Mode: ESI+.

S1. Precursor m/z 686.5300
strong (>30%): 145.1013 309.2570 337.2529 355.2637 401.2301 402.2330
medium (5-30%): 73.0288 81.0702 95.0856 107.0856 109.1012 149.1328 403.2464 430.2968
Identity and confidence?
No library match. Formula: undetermined. Low-mass fragments fit 149.1328 C11H17+, 145.1013 C11H13+, 109.1012 C8H13+, 107.0856 C8H11+, 95.0856 C7H11+, 81.0702 C6H9+, 73.0288 C3H5O2+. Eluted at 6.8 min.

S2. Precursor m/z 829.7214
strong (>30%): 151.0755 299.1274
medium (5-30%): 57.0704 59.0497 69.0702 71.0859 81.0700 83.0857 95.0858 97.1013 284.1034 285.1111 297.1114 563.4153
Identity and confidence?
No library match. Formula: undetermined. Low-mass fragments fit 97.1013 C7H13+, 95.0858 C7H11+, 83.0857 C6H11+, 81.0700 C6H9+, 71.0859 C5H11+, 69.0702 C5H9+, 59.0497 C3H7O+, 57.0704 C4H9+. Eluted at 6.8 min.

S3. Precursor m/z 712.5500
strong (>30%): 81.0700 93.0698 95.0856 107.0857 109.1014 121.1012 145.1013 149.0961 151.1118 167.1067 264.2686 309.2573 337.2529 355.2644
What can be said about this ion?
Ion C44H74NO6+, likely [M+H]+ of C44H73NO6; structure open. A better scan would help confirm this. Eluted at 6.9 min.
Fragment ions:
355.2644 = C24H35O2+
337.2529 = C24H33O+
309.2573 = C23H33+
264.2686 = C18H34N+
167.1067 = C10H15O2+
151.1118 = C10H15O+
149.0961 = C10H13O+
145.1013 = C11H13+
109.1014 = C8H13+
107.0857 = C8H11+
95.0856 = C7H11+
93.0698 = C7H9+
81.0700 = C6H9+
Possible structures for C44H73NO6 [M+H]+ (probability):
CCCCCC=CCC=CCCCCCCCC(=O)OC1CCC2(C)C(CCC3C2CC(O)C2(C)C(C(C)CCC(=O)NCC(=O)O)CCC32)C1, p=41%
other, p=59%

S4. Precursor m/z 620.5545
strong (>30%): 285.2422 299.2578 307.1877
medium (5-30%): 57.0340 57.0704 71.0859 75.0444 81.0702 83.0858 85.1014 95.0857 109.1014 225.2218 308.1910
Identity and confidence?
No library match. Formula: undetermined. Low-mass fragments fit 109.1014 C8H13+, 95.0857 C7H11+, 85.1014 C6H13+, 83.0858 C6H11+, 81.0702 C6H9+, 75.0444 C3H7O2+, 71.0859 C5H11+, 57.0704 C4H9+, 57.0340 C3H5O+. Eluted at 7.0 min.

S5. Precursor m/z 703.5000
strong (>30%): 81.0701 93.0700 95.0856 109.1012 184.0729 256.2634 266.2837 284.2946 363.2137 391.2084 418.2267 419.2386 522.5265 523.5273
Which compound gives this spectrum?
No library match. Formula: undetermined. Low-mass fragments fit 109.1012 C8H13+, 95.0856 C7H11+, 93.0700 C7H9+, 81.0701 C6H9+. Eluted at 7.0 min.

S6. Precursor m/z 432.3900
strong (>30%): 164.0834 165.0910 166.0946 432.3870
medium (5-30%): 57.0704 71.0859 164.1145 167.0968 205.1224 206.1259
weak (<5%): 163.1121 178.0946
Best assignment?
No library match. Formula: undetermined. Low-mass fragments fit 71.0859 C5H11+, 57.0704 C4H9+. Eluted at 7.1 min.

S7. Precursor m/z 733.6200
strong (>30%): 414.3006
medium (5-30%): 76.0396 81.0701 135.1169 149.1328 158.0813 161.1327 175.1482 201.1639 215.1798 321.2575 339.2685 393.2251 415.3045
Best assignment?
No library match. Formula: undetermined. Low-mass fragments fit 161.1327 C12H17+, 158.0813 C7H12NO3+, 149.1328 C11H17+, 135.1169 C10H15+, 81.0701 C6H9+, 76.0396 C2H6NO2+. Eluted at 7.3 min.

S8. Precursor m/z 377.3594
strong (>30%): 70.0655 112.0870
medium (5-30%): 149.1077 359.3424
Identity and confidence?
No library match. Formula: undetermined. Low-mass fragments fit 149.1077 C9H13N2+, 112.0870 C5H10N3+, 70.0655 C4H8N+. Eluted at 7.4 min.

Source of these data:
Species: Homo sapiens
Acquired on: Q Exactive
Extract: ethanol-water (9:1)
Clinical group: healthy
Material: feces
Method: C18 positive ESI, Q Exactive
Project: Amerindians UrbanizationGradient
